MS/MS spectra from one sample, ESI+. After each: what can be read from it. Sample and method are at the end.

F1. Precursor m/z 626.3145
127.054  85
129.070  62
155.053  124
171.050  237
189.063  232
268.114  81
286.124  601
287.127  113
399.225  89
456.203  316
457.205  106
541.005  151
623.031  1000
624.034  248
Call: Small ions: 127.054 C10H7+. Formula: undetermined. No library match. RT = 1.6 min

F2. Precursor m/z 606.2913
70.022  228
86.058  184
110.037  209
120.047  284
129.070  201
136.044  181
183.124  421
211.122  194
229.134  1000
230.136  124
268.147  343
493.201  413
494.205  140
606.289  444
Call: Formula: undetermined. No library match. RT = 3.4 min

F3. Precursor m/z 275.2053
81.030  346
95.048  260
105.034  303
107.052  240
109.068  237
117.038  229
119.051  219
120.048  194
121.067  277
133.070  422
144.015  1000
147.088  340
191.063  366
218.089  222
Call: Formula: undetermined. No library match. RT = 3.6 min

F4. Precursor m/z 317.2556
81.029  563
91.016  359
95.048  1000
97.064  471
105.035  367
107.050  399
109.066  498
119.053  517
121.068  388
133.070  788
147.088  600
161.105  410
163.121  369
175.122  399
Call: Small ions: 107.050 C7H7O+. Formula: undetermined. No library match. RT = 4.3 min

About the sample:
Sample origin: Paenibacillus
Acquired on: impact HD
Treatment: coffee extract
Time: 96 h
Medium: Nutrient Broth
Material: bacterial culture extract
Data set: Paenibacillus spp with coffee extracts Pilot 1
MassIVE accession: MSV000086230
